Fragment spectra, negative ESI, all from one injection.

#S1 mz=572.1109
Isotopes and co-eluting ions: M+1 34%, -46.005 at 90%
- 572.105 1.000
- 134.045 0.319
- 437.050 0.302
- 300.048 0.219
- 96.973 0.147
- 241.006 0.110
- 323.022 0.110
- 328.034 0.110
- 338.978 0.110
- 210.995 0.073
Formula candidates: C18H27N3O16P-, score 0.22. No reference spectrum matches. tR 7.7 min.

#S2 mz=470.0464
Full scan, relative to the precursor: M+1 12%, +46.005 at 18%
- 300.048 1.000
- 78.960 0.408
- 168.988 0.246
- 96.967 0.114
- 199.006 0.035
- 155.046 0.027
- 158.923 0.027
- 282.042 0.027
Best ion formula, uncertain: C12H18N5O11P2-. This ion alone may not settle the call. tR 7.8 min.

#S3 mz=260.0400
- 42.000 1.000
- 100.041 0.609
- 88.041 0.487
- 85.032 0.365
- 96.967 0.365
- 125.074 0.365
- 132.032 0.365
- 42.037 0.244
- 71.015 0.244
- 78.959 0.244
By mass alone: 100.041 C4H6NO2-, 88.041 C3H6NO2-, 71.015 C3H3O2-. Formula: undetermined. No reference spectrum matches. tR 7.7 min.

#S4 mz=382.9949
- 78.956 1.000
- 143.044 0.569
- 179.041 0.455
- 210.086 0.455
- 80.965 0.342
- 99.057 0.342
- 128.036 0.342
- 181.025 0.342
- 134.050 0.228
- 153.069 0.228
By mass alone: 99.057 C4H7N2O-. Formula: undetermined. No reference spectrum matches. tR 7.7 min.

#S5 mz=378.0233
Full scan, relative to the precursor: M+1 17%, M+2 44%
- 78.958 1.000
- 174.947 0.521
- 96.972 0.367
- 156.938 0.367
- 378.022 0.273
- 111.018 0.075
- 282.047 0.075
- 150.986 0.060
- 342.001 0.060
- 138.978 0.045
Likely inorganic or metal-containing ion. Estimated probability 0.80. tR 7.7 min.

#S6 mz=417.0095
- 78.959 1.000 = O3P-
- 96.972 0.687
- 270.108 0.150
- 168.990 0.112 = C3H6O6P-
- 193.002 0.112
- 288.123 0.112
- 304.980 0.112
- 305.014 0.112
- 110.987 0.075
- 111.019 0.075 = C4H3N2O2-
Best ion formula, uncertain: C10H15N2O12P2-. Estimated probability 0.53. tR 7.7 min.
Possible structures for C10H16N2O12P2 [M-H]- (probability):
  COP(=O)(O)OC1C(COP(=O)(O)O)OC(n2ccc(=O)[nH]c2=O)C1O: 0.14
  COP(=O)(O)OP(=O)(O)OCC1OC(n2ccc(=O)[nH]c2=O)C(O)C1O: 0.09
  CC1(O)C(O)C(COP(=O)(O)OP(=O)(O)O)OC1n1ccc(=O)[nH]c1=O: 0.04
  not listed: 0.73

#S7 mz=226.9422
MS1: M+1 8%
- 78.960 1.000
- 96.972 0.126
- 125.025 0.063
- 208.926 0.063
Likely inorganic or metal-containing ion. This scan alone may not settle the call. Estimated probability 0.78. tR 7.8 min.

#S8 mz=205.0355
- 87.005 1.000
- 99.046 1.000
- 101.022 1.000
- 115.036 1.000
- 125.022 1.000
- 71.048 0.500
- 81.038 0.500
Composition C7H9O7-; not identified further. This scan alone may not settle the call. Some main peaks are unassigned, so the spectrum may be mixed. tR 7.8 min.

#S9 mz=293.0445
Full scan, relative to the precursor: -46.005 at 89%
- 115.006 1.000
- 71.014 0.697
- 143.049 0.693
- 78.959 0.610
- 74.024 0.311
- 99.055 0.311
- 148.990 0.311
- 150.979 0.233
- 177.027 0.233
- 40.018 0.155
Composition C9H13N2O7S-; not identified further. This scan alone may not settle the call. tR 7.8 min.

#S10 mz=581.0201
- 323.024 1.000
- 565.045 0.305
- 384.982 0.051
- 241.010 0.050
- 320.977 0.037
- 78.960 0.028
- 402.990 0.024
Best ion formula, uncertain: C15H23N2O16P2S-. Estimated probability 0.56. tR 7.6 min.
Possible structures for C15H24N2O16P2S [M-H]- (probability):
  O=c1ccn(C2OC(COP(=O)(O)OP(=O)(O)OC3OC(CO)C(O)C(O)C3O)C(O)C2O)c(=S)[nH]1: 0.30
  not listed: 0.70

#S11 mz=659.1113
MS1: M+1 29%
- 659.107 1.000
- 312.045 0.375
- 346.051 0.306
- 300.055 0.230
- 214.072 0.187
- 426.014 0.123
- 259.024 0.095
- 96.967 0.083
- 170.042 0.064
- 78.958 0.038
Formula: undetermined. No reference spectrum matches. tR 7.8 min.

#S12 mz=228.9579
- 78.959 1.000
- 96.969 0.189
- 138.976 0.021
Likely inorganic or metal-containing ion. Estimated probability 0.80. The spectrum may be mixed. tR 7.7 min.

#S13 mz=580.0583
- 338.988 1.000
- 241.008 0.416
- 300.050 0.397
- 96.969 0.387 = H2O4P-
- 563.039 0.272
- 580.053 0.200 = precursor
- 338.037 0.148
- 321.015 0.104
- 562.049 0.104 = C15H22N3O16P2- (H2O lost)
- 320.031 0.083
Best ion formula, uncertain: C15H24N3O17P2-. Estimated probability 0.51. tR 7.8 min.

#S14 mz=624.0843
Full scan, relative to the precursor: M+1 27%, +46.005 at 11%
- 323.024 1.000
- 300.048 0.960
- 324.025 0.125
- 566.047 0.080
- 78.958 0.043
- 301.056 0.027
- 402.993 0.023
Formula candidates: C17H28N3O18P2-, score 0.66. If right, neutral C17H29N3O18P2, [M-H]-. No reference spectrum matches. tR 7.7 min.

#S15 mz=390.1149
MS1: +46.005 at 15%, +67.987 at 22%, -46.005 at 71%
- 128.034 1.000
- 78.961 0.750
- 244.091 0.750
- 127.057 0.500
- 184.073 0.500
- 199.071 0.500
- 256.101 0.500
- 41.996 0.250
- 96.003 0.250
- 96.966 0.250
Formula: undetermined. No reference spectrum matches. tR 7.7 min.

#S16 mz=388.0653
- 78.960 1.000 = O3P-
- 96.970 0.714 = H2O4P-
- 87.010 0.571
- 174.949 0.571
- 290.091 0.571
- 156.936 0.286
- 378.014 0.286
- 96.015 0.143
- 126.056 0.143 = C6H8NO2-
- 128.029 0.143
Best ion formula, uncertain: C11H19NO12P-. Estimated probability 0.60. tR 7.6 min.
Possible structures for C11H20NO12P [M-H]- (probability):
  5-N-Acetyl-9-O-phospho-neuraminic acid, CC(=O)NC1C(O)CC(O)(C(=O)O)OC1C(O)C(O)COP(=O)(O)O: 0.22
  not listed: 0.78

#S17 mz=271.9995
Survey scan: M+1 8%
- 96.969 1.000 = H2O4P-
- 78.959 0.493 = O3P-
C6H11NO7PS-; most likely C6H12NO7PS as [M-H]-. No structure assigned. Estimated probability 0.85. tR 7.8 min.

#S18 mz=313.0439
- 96.972 1.000
- 78.958 0.616 = O3P-
- 138.983 0.204
- 96.009 0.076 = C4H2NO2-
- 101.038 0.076 = C8H5-
- 143.044 0.076
- 115.054 0.057
- 155.043 0.057
- 73.043 0.038
- 99.054 0.038
Tentatively Phosphoribosyl-N-formylglycineamide, O=CNCC(=O)NC1OC(COP(=O)(O)O)C(O)C1O (C8H15N2O9P, [M-H]-). Estimated probability 0.66. tR 7.7 min.
Possible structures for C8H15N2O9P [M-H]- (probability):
  Phosphoribosyl-N-formylglycineamide, O=CNCC(=O)NC1OC(COP(=O)(O)O)C(O)C1O: 0.66
  O=CNCC(=O)NC1OCC(O)C(O)C1OP(=O)(O)O: 0.03
  not listed: 0.31

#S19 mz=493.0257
- 323.027 1.000
- 96.969 0.116 = H2O4P-
- 78.960 0.106 = O3P-
- 143.047 0.097 = C3H12O4P-
- 168.990 0.091 = C3H6O6P-
- 128.037 0.059
- 225.012 0.059
- 280.019 0.059
- 80.963 0.044
- 179.054 0.044 = C6H11O6-
Best ion formula, uncertain: C12H19N2O15P2-. Estimated probability 0.57. tR 7.7 min.

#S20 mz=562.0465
- 96.969 1.000 = H2O4P-
- 338.986 0.856
- 241.012 0.657
- 320.018 0.408
- 381.985 0.146
- 78.961 0.101
- 158.923 0.101
- 300.047 0.101
- 304.062 0.076
- 320.967 0.076
Best ion formula, uncertain: C15H22N3O16P2-. Estimated probability 0.51. tR 7.8 min.

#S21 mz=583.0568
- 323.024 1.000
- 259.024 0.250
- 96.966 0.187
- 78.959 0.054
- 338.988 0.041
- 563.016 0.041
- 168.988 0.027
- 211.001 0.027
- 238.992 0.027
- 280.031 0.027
Formula: undetermined. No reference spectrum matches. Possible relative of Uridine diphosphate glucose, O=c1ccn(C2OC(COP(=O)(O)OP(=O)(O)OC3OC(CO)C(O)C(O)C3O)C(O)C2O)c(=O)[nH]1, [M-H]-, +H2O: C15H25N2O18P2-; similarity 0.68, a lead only. tR 7.8 min.

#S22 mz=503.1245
- 503.125 1.000 = precursor
- 282.035 0.238
- 300.055 0.209 = C8H14NO11-
- 78.960 0.122 = O3P-
- 96.970 0.098 = H2O4P-
- 128.032 0.073
- 146.044 0.073 = C5H8NO4-
- 323.019 0.073
- 114.021 0.049
- 180.987 0.049
C16H28N2O14P-; most likely C16H29N2O14P as [M-H]-. No structure assigned. This scan alone may not settle the call. Estimated probability 0.90. tR 7.7 min.
Possible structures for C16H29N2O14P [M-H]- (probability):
  diacetylchitobiose-6'-phosphate, CC(=O)NC1C(O)OC(CO)C(OC2OC(COP(=O)(O)O)C(O)C(O)C2NC(C)=O)C1O: 0.07
  alpha-ManpAc-(1-P-6)-ManpAc, CC(=O)NC1C(O)OC(COP(=O)(O)OC2OC(CO)C(O)C(O)C2NC(C)=O)C(O)C1O: 0.04
  not listed: 0.89

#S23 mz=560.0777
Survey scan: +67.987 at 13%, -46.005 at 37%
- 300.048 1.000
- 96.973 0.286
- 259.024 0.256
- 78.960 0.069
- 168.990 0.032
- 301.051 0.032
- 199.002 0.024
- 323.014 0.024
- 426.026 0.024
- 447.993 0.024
Formula: undetermined. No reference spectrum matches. tR 7.8 min.

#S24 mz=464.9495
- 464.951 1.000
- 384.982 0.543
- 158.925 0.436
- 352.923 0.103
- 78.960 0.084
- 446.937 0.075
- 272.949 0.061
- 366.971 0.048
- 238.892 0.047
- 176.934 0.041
Likely inorganic or metal-containing ion. Estimated probability 0.80. tR 7.6 min.

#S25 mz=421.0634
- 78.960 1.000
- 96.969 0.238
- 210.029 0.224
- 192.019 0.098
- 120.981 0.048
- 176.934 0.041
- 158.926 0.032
Likely inorganic or metal-containing ion. Estimated probability 0.80. tR 7.6 min.

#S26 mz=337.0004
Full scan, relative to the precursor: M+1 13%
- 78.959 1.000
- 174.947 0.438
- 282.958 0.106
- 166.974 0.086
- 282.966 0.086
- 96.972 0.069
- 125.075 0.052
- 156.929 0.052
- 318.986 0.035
Likely inorganic or metal-containing ion. Estimated probability 0.80. tR 7.8 min.

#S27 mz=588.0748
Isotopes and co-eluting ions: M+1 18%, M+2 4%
- 588.071 1.000 = precursor
- 442.017 0.947 = C10H14N5O11P2-
- 424.001 0.278
- 362.049 0.239
- 344.036 0.174
- 304.977 0.113
- 78.960 0.066 = O3P-
- 396.137 0.053 = C12H22N5O10-
- 158.926 0.048
- 150.047 0.039
[M-H]- of C16H25N5O15P2; probably GDP-L-fucose, CC1OC(OP(=O)(O)OP(=O)(O)OCC2OC(n3cnc4c(=O)[nH]c(N)nc43)C(O)C2O)C(O)C(O)C1O or a near isomer. Estimated probability 0.76. tR 7.7 min.
Possible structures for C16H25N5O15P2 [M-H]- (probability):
  GDP-L-fucose, CC1OC(OP(=O)(O)OP(=O)(O)OCC2OC(n3cnc4c(=O)[nH]c(N)nc43)C(O)C2O)C(O)C(O)C1O: 0.76
  CC(OP(=O)(OCC1OC(n2cnc3c(=O)[nH]c(N)nc32)C(O)C1O)OP(=O)(O)O)C(O)C(O)C(O)C=O: 0.07
  not listed: 0.17

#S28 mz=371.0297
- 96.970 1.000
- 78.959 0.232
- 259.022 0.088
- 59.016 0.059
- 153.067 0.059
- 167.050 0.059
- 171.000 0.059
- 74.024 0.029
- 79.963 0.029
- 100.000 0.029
Likely inorganic or metal-containing ion. This scan alone may not settle the call. Estimated probability 0.78. tR 7.8 min.

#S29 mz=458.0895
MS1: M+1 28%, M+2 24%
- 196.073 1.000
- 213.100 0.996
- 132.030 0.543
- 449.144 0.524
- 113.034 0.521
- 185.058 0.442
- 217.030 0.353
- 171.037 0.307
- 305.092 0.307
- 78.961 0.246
By mass alone: 113.034 C4H5N2O2-. Formula: undetermined. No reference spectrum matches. tR 7.8 min.

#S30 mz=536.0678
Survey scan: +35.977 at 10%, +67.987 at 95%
- 322.040 1.000
- 306.077 0.124
- 304.053 0.090
- 78.959 0.065 = O3P-
- 213.023 0.065
- 304.075 0.065
- 383.999 0.065
- 96.969 0.039
- 105.998 0.039
- 175.022 0.039
C14H24N3O15P2-; most likely C14H25N3O15P2 as [M-H]-. No structure assigned. Likely class: Pyrimidine nucleotides. Estimated probability 0.75. tR 7.7 min.
Possible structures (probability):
  Cytidine diphosphate ribitol, N=c1ccn(C2OC(COP(=O)(O)OP(=O)(O)OCC(O)C(O)C(O)CO)C(O)C2O)c(O)n1 as [M-H]-: 0.38
  CC(O)(CO)C(O)COP(=O)(O)OOP(=O)(O)OCC1OC(n2ccc(N)nc2=O)C(O)C1O as [M-H]-: 0.06
  CC(O)(C(O)CO)C(O)OP(=O)(OCC1OC(n2ccc(N)nc2=O)C(O)C1O)OP(=O)(O)O as [M-H]-: 0.06
  CDP-glycerol, N=c1ccn(C2OC(COP(=O)(O)OP(=O)(O)OCC(O)CO)C(O)C2O)c(O)n1 as [M+CH3COO]-: 0.05
  not listed: 0.45

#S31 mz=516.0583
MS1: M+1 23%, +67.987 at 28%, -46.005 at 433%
- 168.990 1.000
- 346.048 0.655
- 78.960 0.623 = O3P-
- 449.153 0.467
- 132.037 0.326
- 272.091 0.326
- 196.075 0.261
- 329.109 0.261 = C12H17N4O7-
- 334.129 0.261
- 96.972 0.196
Best ion formula, uncertain: C13H20N5O13P2-. This scan alone may not settle the call. Estimated probability 0.77. tR 7.8 min.

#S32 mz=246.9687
- 78.960 1.000 = O3P-
- 74.028 0.183
- 150.977 0.172
- 174.945 0.152 = CH4O6PS- (C3H4O2 lost)
- 42.001 0.056
- 139.052 0.056
- 110.046 0.033
- 111.013 0.033
- 125.072 0.033
- 82.031 0.022
Best ion formula, uncertain: C4H8O8PS-. Estimated probability 0.63. tR 7.8 min.
Possible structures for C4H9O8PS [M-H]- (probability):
  CS(=O)(=O)OP(=O)(O)OCC(=O)CO (in silico): 0.16
  not listed: 0.84

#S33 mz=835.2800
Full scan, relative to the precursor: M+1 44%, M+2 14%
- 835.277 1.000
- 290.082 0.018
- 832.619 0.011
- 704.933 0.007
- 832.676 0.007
Best ion formula, uncertain: C31H51N2O24-. tR 7.6 min.

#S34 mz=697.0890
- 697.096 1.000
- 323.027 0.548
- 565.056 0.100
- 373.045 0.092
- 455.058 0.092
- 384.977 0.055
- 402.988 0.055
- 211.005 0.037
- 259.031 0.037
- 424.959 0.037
Formula: undetermined. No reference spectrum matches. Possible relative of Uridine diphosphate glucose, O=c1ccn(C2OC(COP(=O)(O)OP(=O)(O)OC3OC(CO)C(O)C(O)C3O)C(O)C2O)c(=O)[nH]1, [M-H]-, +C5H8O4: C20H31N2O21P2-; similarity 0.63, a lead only. tR 7.6 min.

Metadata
Organism: Homo sapiens
Acquired on: ABI Sciex 6600 TripleTOF
Preparation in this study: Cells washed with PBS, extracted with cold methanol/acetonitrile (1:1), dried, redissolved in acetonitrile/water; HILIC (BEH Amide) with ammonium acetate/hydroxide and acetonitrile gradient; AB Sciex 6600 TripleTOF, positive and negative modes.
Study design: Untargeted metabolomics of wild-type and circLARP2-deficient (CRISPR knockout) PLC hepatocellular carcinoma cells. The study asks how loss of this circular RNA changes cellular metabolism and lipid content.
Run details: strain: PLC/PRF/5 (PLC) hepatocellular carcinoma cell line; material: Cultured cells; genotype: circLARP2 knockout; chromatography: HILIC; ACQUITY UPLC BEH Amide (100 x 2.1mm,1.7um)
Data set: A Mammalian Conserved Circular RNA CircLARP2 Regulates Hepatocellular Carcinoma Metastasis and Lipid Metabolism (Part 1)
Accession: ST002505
